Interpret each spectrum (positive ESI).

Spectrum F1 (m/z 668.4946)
60.0452 2
83.0862 2
87.0446 2
89.0603 22 C4H9O2+
95.0861 3
109.1015 3
123.1171 3
133.0860 19 C6H13O3+
171.0140 3
177.1123 5 C8H17O4+
227.2006 2
235.2421 4
245.2264 8 C18H29+
263.2368 7 C18H31O+
264.2683 2
282.2791 4 C18H36NO+
300.2894 4
307.2630 26 C20H35O2+
325.2736 100 C20H37O3+
326.2773 5
369.3001 3
650.6447 5
Result: Ion C34H70NO11+, likely [M+NH4]+ of C34H66O11; structure open. Estimated probability 0.90. Elutes at 3098 s.

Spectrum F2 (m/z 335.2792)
57.0343 21 C3H5O+
57.0706 68 C4H9+
59.0499 34 C3H7O+
73.0655 6 C4H9O+
75.0447 100 C3H7O2+
87.0446 4
89.0602 3
93.0551 12 C3H9O3+
95.0860 2
113.0963 4
115.0756 5 C6H11O2+
115.1120 91 C7H15O+
131.0703 11 C6H11O3+
131.1067 24 C7H15O2+
133.0860 6
149.0808 55 C6H13O4+
149.1172 6 C7H17O3+
167.0914 7 C6H15O5+
205.1434 10 C10H21O4+
223.1539 7 C10H23O5+
279.2165 4
295.1877 19
317.2111 8
318.2144 3
Result: Ion C18H39O5+, likely [M+H]+ of C18H38O5; structure open. Estimated probability 0.88. Elutes at 3098 s.

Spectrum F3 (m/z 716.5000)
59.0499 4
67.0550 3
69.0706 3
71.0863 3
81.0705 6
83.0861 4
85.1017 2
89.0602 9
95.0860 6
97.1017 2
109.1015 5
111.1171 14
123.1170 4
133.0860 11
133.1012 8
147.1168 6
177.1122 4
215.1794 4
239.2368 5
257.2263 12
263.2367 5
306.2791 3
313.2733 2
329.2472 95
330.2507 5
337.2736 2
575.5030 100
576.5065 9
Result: Small ions: 147.1168 C11H15+, 133.1012 C10H13+, 133.0860 C6H13O3+, 111.1171 C8H15+, 109.1015 C8H13+, 95.0860 C7H11+, 89.0602 C4H9O2+, 81.0705 C6H9+. Candidate ion formulas, none certain: C42H71NO6P+ (94% of fragment height). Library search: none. Elutes at 3099 s.

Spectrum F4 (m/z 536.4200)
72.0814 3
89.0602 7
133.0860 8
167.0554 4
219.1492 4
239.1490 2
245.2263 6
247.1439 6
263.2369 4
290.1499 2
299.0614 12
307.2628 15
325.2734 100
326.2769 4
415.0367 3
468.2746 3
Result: Small ions: 133.0860 C6H13O3+, 89.0602 C4H9O2+. No confident formula. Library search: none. Elutes at 3105 s.

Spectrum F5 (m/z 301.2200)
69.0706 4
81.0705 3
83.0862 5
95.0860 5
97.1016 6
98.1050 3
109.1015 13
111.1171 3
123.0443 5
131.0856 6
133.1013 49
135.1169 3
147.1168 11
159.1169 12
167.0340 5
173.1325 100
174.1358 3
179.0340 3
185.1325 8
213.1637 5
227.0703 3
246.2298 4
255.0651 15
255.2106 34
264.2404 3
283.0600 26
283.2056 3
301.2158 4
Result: Small ions: 109.1015 C8H13+, 97.1016 C7H13+, 95.0860 C7H11+, 83.0862 C6H11+. No confident formula. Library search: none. Elutes at 3108 s.

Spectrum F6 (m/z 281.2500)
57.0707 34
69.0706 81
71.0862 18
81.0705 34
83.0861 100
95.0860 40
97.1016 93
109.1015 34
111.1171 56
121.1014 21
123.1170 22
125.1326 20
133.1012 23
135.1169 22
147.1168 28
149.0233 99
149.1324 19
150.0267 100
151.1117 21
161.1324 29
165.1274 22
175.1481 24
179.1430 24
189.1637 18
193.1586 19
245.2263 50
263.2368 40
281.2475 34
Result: Small ions: 83.0861 C6H11+, 81.0705 C6H9+, 71.0862 C5H11+, 69.0706 C5H9+. No confident formula. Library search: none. Elutes at 3110 s.

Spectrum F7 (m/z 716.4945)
69.0706 2
73.0292 2
81.0705 4
83.0862 2
89.0603 9
95.0860 5 C7H11+
109.1015 3
111.1172 19 C8H15+
123.1171 3
133.0861 11
133.1013 10 C10H13+
147.1169 8 C11H15+
177.1123 4
215.1795 5 C16H23+
239.2370 4
257.2263 17 C19H29+
263.2370 3
329.2474 100 C22H33O2+
330.2509 7
575.5034 62 C37H67O4+
576.5069 7
Result: Ion formula probably C38H70NO11+. Estimated probability 0.69. Elutes at 3115 s.

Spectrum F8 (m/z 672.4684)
73.0292 2
87.0447 2
89.0603 7
111.1172 15 C8H15+
133.0860 8
133.1013 8 C10H13+
147.1168 6 C11H15+
177.1122 3
215.1795 4 C16H23+
257.2263 15 C19H29+
329.2473 100 C22H33O2+
330.2507 4
Result: Ion formula probably C36H66NO10+. Estimated probability 0.65. Elutes at 3116 s.

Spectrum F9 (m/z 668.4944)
59.0612 2
60.0452 3
81.0705 2
83.0861 2
87.0447 3
89.0603 22 C4H9O2+
95.0860 3
97.1016 3
109.1015 3
123.1170 3
133.0860 19 C6H13O3+
171.0140 5 C3H7O8+
177.1121 5 C8H17O4+
227.2009 2
235.2421 5 C17H31+
245.2264 9 C18H29+
263.2369 10 C18H31O+
264.2687 3
282.2791 4 C18H36NO+
300.2896 4
307.2631 26 C20H35O2+
325.2736 100 C20H37O3+
326.2772 4
369.2992 3
650.6450 6
Result: Ion C34H70NO11+, likely [M+NH4]+ of C34H66O11; structure open. Estimated probability 0.89. Elutes at 3118 s.

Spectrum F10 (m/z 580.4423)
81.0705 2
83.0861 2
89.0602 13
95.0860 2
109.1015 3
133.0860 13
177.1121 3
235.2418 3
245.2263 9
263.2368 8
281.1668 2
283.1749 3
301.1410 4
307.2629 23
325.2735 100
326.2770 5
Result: Ion C30H62NO9+, likely [M+NH4]+ of C30H58O9; structure open. Much of the strong signal is not assigned to this ion. Elutes at 3119 s.

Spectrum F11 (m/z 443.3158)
69.0706 49 C5H9+
74.0971 11
81.0704 28 C6H9+
83.0861 25 C6H11+
95.0859 17 C7H11+
100.1124 17
107.0858 10 C8H11+
109.1014 14 C8H13+
121.1014 9 C9H13+
123.1170 14 C9H15+
125.1326 13 C9H17+
147.0803 9 C10H11O+
173.0961 8 C12H13O+
189.0908 9 C12H13O2+
199.1479 10 C15H19+
227.1429 9 C16H19O+
261.1486 10 C16H21O3+
283.1692 13 C19H23O2+
301.1795 10
315.2316 10 C21H31O2+
365.2836 8 C26H37O+ (C2H6O3 lost)
379.2999 14 C27H39O+ (CH2O2 + H2O lost)
389.2834 12
397.3098 26 C27H41O2+ (CH2O2 lost)
399.2893 8 C26H39O3+ (C2H4O lost)
407.2941 63 C28H39O2+ (2 H2O lost)
424.3206 8
425.3044 100
Result: Ion C28H43O4+, likely [M+H]+ of C28H42O4; structure open. Estimated probability 0.73. Elutes at 3120 s.

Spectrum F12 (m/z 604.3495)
72.0815 41 C4H10N+
89.0602 15
117.1025 12 C5H13N2O+
120.0809 14 C8H10N+
133.0860 12
146.0601 8 C9H8NO+
171.1491 8 C9H19N2O+
174.0550 13 C10H8NO2+
199.1440 18 C10H19N2O2+
214.1226 9 C14H16NO+
219.1491 48 C13H19N2O+
242.1174 11 C15H16NO2+
247.1440 100 C14H19N2O2+
259.1440 9 C15H19N2O2+
283.2630 7
290.1497 37 C15H20N3O3+
297.2788 7 C19H37O2+
301.1909 6
303.2317 28
304.2350 42 C13H30N5O3+
316.1654 26 C17H22N3O3+
338.1496 12 C19H20N3O3+
344.1604 14 C18H22N3O4+
346.2123 22 C19H28N3O3+
349.2735 12
358.2122 9 C20H28N3O3+
415.2338 8 C22H31N4O4+
437.2182 22 C24H29N4O4+
Result: [M+H]+ of C34H45N5O5; a weak lead is Nidulanin A, C=CC(C)(C)Nc1ccccc1C(=O)CC1NC(=O)C(C(C)C)NC(=O)C(C(C)C)NC(=O)C(Cc2ccccc2)NC1=O or something close to it. Likely class: Carboxylic acids and derivatives. Estimated probability 0.51. Elutes at 3120 s.
Structure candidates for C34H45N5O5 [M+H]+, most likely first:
Nidulanin A, C=CC(C)(C)Nc1ccccc1C(=O)CC1NC(=O)C(C(C)C)NC(=O)C(C(C)C)NC(=O)C(Cc2ccccc2)NC1=O 39%
C=CC(C)(C)Nc1ccccc1C(=O)CC1NC(=O)C(Cc2ccccc2)NC(=O)C(C(C)C)NC(=O)C(C(C)C)NC1=O 16%
other 45%

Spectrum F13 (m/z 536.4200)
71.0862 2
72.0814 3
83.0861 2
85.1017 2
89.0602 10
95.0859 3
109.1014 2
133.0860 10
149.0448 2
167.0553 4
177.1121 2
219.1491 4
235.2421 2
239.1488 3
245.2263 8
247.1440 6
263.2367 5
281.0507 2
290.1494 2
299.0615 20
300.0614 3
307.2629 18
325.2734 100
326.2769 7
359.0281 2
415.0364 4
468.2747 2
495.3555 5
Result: Small ions: 133.0860 C6H13O3+, 89.0602 C4H9O2+. No confident formula. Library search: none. Elutes at 3122 s.

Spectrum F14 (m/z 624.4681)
72.0815 8
81.0705 2
83.0862 3
86.0970 5
87.0447 3
89.0603 17 C4H9O2+
95.0860 3
97.1017 2
109.1015 4
123.1171 2
133.0860 15 C6H13O3+
161.0921 2
177.1122 4 C8H17O4+
185.1284 2
235.2421 5 C17H31+
245.2263 10 C18H29+
252.1958 2
263.2369 9 C18H31O+
307.2631 26 C20H35O2+
325.2735 100 C20H37O3+
326.2771 5
351.2643 10
369.2745 6
369.2999 2
464.3482 2
482.3588 4
Result: Ion C32H66NO10+, likely [M+NH4]+ of C32H62O10; structure open. Estimated probability 0.90. Elutes at 3123 s.

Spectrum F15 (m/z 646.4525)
89.0602 11
115.0756 17 C6H11O2+
133.0860 11
177.1122 4
285.2211 3
303.2316 100 C20H31O2+
304.2350 6
349.1643 11 C19H25O6+
Result: Ion C34H64NO10+, likely [M+NH4]+ of C34H60O10; structure open. Estimated probability 0.78. Elutes at 3129 s.
Structure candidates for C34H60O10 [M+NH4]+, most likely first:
CCC=CCC=CCC=CCC=CCCCCC(=O)OCCOCCOCCOCCOCCOCCOCCOCCO (in silico) 18%
other 82%

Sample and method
Source: Aspergillus nidulans
Instrument: Q Exactive
Preparation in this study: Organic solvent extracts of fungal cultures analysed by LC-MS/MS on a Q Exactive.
Sample: strain: FGSC A4; genotype: wild type; extract: organic solvent extract
Data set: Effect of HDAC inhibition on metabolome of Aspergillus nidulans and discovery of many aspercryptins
